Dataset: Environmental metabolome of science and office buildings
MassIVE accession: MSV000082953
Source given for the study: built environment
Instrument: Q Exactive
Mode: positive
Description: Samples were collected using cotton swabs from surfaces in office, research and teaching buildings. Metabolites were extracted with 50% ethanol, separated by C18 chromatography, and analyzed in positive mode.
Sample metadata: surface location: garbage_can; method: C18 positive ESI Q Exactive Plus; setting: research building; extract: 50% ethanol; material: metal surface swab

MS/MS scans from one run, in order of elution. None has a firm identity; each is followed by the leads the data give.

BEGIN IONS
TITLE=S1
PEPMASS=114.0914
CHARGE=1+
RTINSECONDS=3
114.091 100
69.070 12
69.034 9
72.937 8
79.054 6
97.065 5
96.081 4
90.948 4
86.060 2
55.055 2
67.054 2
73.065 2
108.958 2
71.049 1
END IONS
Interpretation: C6H12NO+; most likely C6H11NO as [M+H]+. No structure assigned. Estimated probability 0.73.
Peaks: 55.055: C4H7+ (C2H5NO lost); 67.054: C5H7+ (CH5NO lost); 69.034: C4H5O+ (C2H7N lost); 69.070: C5H9+ (CH3NO lost); 71.049: C4H7O+ (C2H5N lost); 73.065: C4H9O+ (C2H3N lost); 79.054: C6H7+ (H2O + NH3 lost); 86.060: C4H8NO+ (C2H4 lost); 96.081: C6H10N+ (H2O lost); 97.065: C6H9O+ (NH3 lost); 114.091: C6H12NO+ (precursor)
Candidates, with the chance of each: Caprolactam, OC1=NCCCCC1 as [M+H]+ 0.14; 1-imino-4-methylpentan-2-one, CC(C)CC(=O)C=N as [M+H]+ 0.04; Aminocaproic acid, NCCCCCC(=O)O as [M+H-H2O]+ 0.03; other 0.79

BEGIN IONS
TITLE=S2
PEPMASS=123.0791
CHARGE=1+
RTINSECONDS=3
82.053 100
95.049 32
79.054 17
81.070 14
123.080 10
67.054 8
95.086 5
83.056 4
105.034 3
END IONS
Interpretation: Ion formula C8H11O+; adduct and structure open.

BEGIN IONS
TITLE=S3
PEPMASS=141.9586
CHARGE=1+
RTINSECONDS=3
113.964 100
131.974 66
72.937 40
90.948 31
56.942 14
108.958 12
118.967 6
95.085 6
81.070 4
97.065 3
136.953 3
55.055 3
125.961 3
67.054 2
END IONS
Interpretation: Reads as inorganic or metal-containing ion. Estimated probability 0.80.

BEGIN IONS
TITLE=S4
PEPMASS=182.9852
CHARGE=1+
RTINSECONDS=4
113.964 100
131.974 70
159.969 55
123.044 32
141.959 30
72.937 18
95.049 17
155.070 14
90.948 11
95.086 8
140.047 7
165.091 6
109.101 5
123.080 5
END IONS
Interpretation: Probably not a sample metabolite as such: iron adduct ion, FeC5H7N2O2+. Estimated probability 0.88.

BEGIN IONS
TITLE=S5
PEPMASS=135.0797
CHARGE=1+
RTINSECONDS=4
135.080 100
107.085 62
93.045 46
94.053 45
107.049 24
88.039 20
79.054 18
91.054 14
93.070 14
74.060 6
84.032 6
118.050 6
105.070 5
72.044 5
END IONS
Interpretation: Precursor loses CO to 107.085, C2H4 to 107.049, C2H2O to 93.070. Fragments with one fitting formula: 107.085 C8H11+, 107.049 C7H7O+, 105.070 C8H9+, 93.070 C7H9+, 93.045 C5H5N2+, 91.054 C7H7+, 79.054 C6H7+. No formula scored well. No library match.

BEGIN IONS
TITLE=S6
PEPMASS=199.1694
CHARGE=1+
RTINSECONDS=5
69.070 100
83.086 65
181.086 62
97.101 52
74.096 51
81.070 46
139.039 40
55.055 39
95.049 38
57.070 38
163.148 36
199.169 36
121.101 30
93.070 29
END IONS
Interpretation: C12H23O2+; most likely C12H22O2 as [M+H]+. No structure assigned. Estimated probability 0.74.
Peaks: 55.055: C4H7+; 57.070: C4H9+; 69.070: C5H9+; 81.070: C6H9+; 83.086: C6H11+; 93.070: C7H9+; 95.049: C6H7O+; 97.101: C7H13+; 121.101: C9H13+ (C3H10O2 lost); 163.148: C12H19+ (2 H2O lost); 199.169: C12H23O2+ (precursor)

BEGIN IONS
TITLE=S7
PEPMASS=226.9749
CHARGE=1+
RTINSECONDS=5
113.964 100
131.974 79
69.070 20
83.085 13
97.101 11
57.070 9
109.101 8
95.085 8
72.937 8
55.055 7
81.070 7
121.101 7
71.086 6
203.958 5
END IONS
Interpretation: Probably not a sample metabolite as such: iron adduct ion, FeC6H7N2O4+. Estimated probability 0.68.

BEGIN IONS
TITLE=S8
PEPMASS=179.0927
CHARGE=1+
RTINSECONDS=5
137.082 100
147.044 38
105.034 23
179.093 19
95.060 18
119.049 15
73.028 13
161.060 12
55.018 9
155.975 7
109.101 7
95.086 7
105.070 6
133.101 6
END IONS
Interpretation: C8H11N4O+; most likely C8H10N4O as [M+H]+. No structure assigned. A better scan would help confirm this. Estimated probability 0.77.
Peaks: 55.018: C3H3O+; 95.060: C5H7N2+ (C3H4N2O lost); 137.082: C6H9N4+ (C2H2O lost); 179.093: C8H11N4O+ (precursor)

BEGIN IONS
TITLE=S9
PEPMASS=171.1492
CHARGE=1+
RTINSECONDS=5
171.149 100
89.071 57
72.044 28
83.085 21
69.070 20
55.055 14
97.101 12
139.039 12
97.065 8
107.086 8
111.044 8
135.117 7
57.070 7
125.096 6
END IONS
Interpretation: C9H19N2O+; most likely C9H18N2O as [M+H]+. No structure assigned. A better scan would help confirm this. Estimated probability 0.79.
Peaks: 55.055: C4H7+; 57.070: C4H9+; 69.070: C5H9+; 72.044: C3H6NO+ (C6H13N lost); 83.085: C6H11+ (C3H8N2O lost); 89.071: C3H9N2O+ (C6H10 lost); 97.065: C6H9O+ (C3H10N2 lost); 97.101: C7H13+ (C2H6N2O lost); 107.086: C8H11+ (CH8N2O lost); 125.096: C8H13O+ (CH6N2 lost); 171.149: C9H19N2O+ (precursor)

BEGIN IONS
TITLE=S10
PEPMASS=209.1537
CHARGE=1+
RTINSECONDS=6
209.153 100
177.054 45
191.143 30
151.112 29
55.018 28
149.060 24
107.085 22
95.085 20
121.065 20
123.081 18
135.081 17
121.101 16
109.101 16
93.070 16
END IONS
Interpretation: C13H21O2+; most likely C13H20O2 as [M+H]+. No structure assigned. Estimated probability 0.83.
Peaks: 55.018: C3H3O+; 93.070: C7H9+; 95.085: C7H11+; 107.085: C8H11+; 109.101: C8H13+; 121.065: C8H9O+ (C5H12O lost); 121.101: C9H13+ (C4H8O2 lost); 123.081: C8H11O+ (C5H10O lost); 135.081: C9H11O+ (C4H10O lost); 151.112: C10H15O+ (C3H6O lost); 191.143: C13H19O+ (H2O lost); 209.153: C13H21O2+ (precursor)

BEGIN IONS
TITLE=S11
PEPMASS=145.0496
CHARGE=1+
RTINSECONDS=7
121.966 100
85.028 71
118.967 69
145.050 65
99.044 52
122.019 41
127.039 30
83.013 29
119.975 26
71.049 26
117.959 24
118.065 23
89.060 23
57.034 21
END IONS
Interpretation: Ion formula C6H9O4+; adduct and structure open. Possibly formed in the source.

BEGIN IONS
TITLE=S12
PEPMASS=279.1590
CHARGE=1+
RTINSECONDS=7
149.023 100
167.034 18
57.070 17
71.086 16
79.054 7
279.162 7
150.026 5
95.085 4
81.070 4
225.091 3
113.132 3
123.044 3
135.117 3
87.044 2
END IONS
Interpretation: [M+H]+ of C16H22O4; best candidate, uncertain: MEHP, CCCCC(CC)COC(=O)c1ccccc1C(=O)O. Class: Benzene and substituted derivatives. Estimated probability 0.65.
Peaks: 57.070: C4H9+; 71.086: C5H11+; 79.054: C6H7+; 95.085: C7H11+; 149.023: C8H5O3+; 167.034: C8H7O4+; 279.162: C16H23O4+ (precursor)
Candidates for C16H22O4 [M+H]+, with the chance of each: MEHP, CCCCC(CC)COC(=O)c1ccccc1C(=O)O 0.65; Octyl hydrogen phthalate, CCCCCCCCOC(=O)c1ccccc1C(=O)O 0.04; other 0.31

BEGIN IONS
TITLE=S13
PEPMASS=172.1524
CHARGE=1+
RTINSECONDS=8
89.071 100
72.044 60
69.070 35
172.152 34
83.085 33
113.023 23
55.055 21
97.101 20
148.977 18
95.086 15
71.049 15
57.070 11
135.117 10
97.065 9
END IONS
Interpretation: C9H19N2O+; most likely C9H18N2O as [M+H]+. No structure assigned. The selected precursor is its M+1 isotope peak. Estimated probability 0.77.

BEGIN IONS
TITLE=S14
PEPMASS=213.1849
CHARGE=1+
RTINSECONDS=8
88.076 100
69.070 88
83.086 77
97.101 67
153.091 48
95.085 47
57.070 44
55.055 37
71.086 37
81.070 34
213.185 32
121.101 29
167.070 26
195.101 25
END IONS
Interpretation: C13H25O2+; most likely C13H24O2 as [M+H]+. No structure assigned. Estimated probability 0.78.
Peaks: 55.055: C4H7+; 57.070: C4H9+; 69.070: C5H9+; 71.086: C5H11+; 81.070: C6H9+; 83.086: C6H11+; 95.085: C7H11+; 97.101: C7H13+; 213.185: C13H25O2+ (precursor)

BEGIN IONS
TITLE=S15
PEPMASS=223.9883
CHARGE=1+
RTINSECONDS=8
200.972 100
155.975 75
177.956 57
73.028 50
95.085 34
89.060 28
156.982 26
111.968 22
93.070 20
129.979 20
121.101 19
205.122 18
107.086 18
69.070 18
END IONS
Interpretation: Reads as inorganic or metal-containing ion. A better scan would help confirm this. Estimated probability 0.78.

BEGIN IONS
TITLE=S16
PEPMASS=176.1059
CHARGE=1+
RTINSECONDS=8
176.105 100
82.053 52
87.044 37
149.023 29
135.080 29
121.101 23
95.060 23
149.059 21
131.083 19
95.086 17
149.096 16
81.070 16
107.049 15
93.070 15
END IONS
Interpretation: Precursor loses HCN to 149.096. Fragments with one fitting formula: 149.096 C10H13O+, 121.101 C9H13+, 107.049 C7H7O+, 95.086 C7H11+, 93.070 C7H9+, 81.070 C6H9+. No formula scored well. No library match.

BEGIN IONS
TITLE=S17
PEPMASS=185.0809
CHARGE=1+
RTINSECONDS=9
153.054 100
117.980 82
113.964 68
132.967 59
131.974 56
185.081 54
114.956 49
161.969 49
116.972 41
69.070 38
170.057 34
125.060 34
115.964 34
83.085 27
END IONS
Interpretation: C9H13O4+; most likely C9H12O4 as [M+H]+. No structure assigned. Much of the strong signal is not assigned to this ion.

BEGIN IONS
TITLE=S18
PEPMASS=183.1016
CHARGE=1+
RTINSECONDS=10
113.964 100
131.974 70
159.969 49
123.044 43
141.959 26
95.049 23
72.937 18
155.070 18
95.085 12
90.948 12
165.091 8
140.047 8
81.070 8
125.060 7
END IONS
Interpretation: C10H15O3+; most likely C10H14O3 as [M+H]+. No structure assigned. Much of the strong signal is not assigned to this ion.

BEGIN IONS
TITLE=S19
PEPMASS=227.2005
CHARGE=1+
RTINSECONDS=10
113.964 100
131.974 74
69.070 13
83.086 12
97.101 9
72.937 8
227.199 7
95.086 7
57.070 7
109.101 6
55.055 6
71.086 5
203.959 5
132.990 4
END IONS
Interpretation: Ion formula C14H27O2+; adduct and structure open. A better scan would help confirm this. Much of the strong signal is not assigned to this ion.

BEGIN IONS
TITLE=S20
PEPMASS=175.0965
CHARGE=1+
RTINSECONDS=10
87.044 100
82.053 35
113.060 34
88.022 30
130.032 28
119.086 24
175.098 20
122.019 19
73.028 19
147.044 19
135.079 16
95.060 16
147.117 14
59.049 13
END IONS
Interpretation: Ion formula probably C8H15O4+.

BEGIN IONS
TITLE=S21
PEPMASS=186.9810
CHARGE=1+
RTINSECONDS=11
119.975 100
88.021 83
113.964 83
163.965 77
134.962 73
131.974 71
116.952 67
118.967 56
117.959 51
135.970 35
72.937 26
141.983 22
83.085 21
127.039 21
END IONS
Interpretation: Reads as inorganic or metal-containing ion. A better scan would help confirm this. Estimated probability 0.78.

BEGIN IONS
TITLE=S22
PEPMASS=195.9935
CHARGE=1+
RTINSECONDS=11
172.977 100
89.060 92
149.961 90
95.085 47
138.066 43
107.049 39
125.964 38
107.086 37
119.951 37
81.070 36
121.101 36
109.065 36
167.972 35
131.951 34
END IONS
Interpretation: Probably not a sample metabolite as such: iron adduct ion, FeC6H8N2O2+. A better scan would help confirm this. Estimated probability 0.92.

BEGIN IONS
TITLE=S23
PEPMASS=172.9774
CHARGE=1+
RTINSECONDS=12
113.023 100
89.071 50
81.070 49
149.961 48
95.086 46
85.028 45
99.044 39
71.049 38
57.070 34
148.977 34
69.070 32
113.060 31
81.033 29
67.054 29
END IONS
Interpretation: No formula scored well. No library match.

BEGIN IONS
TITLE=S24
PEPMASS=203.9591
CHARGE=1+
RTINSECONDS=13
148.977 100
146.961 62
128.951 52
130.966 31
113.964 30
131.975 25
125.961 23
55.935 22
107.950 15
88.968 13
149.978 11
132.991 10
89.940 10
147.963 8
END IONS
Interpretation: Reads as inorganic or metal-containing ion. Estimated probability 0.80.

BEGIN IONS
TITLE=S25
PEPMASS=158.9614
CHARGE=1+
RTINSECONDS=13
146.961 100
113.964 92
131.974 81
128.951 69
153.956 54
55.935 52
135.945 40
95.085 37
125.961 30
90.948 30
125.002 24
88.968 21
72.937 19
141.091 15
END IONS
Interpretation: Reads as inorganic or metal-containing ion. Estimated probability 0.80.

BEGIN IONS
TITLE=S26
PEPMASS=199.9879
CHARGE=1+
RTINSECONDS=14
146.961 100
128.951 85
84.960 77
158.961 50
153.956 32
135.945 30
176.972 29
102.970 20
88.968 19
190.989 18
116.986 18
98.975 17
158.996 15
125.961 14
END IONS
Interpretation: Reads as inorganic or metal-containing ion. Estimated probability 0.65.

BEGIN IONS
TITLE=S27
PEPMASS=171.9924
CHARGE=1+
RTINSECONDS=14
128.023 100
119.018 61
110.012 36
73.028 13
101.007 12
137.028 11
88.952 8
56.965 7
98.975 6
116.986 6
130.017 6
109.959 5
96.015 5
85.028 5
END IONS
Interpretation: Reads as inorganic or metal-containing ion. A better scan would help confirm this. Estimated probability 0.70.

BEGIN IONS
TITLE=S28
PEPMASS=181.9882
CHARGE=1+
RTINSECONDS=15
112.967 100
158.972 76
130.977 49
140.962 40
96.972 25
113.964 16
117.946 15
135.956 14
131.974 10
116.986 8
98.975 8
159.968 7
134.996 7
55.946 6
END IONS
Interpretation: Reads as inorganic or metal-containing ion. A better scan would help confirm this. Estimated probability 0.78.

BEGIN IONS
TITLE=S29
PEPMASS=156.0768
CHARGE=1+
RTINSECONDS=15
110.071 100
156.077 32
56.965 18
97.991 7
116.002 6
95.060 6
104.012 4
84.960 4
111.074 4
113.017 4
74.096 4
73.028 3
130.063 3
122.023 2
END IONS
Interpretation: [M+H]+ of C6H9N3O2; best candidate, uncertain: histidine, NC(Cc1c[nH]cn1)C(=O)O. A better scan would help confirm this. Estimated probability 0.54.
Peaks: 95.060: C5H7N2+ (CH3NO2 lost); 110.071: C5H8N3+ (CH2O2 lost); 156.077: C6H10N3O2+ (precursor)
Candidates for C6H9N3O2 [M+H]+, with the chance of each: histidine, NC(Cc1c[nH]cn1)C(=O)O 0.54; other 0.46
